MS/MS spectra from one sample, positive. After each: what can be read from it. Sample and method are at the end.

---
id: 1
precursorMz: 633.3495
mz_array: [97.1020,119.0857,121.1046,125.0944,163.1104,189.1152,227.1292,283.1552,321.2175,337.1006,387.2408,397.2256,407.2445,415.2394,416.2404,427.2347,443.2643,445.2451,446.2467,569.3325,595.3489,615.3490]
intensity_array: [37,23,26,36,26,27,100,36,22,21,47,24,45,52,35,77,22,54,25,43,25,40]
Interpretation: Neutral losses: CH2O2 + H2O to 569.3325. By mass alone: 119.0857 C9H11+, 97.1020 C7H13+. Formula: undetermined. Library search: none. Retention time: 4.2 min.

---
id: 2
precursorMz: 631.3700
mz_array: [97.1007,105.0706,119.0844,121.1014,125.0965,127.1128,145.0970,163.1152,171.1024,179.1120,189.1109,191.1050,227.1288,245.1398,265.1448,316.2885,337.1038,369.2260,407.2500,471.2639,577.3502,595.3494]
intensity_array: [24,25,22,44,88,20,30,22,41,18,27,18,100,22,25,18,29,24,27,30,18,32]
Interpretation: Neutral losses: 2 H2O to 595.3494. By mass alone: 171.1024 C9H15O3+, 145.0970 C6H13N2O2+, 127.1128 C8H15O+, 125.0965 C8H13O+, 121.1014 C9H13+, 105.0706 C8H9+, 97.1007 C7H13+. Formula: undetermined. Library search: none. Retention time: 4.3 min.

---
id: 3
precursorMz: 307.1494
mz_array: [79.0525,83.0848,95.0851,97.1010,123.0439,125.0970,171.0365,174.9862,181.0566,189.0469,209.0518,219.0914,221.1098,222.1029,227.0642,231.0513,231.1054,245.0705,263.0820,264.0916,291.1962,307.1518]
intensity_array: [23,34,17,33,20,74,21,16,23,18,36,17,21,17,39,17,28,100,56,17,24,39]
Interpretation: By mass alone: 125.0970 C8H13O+, 97.1010 C7H13+, 95.0851 C7H11+, 83.0848 C6H11+. Formula: undetermined. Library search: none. Retention time: 4.4 min.

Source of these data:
Sample origin: Homo sapiens
Acquired on: maXis
Study design: Fecal metabolomics of infants, comparing those who responded to rotavirus vaccine with those who did not. Stool extracts were profiled by untargeted LC-MS/MS alongside blanks and pooled QC samples.
Cesarean delivery: No
Clinical group: rotavirus vaccine responder
Material: stool
Treatment: antibiotic use: <6 months
Extract: 90% ethanol
Project: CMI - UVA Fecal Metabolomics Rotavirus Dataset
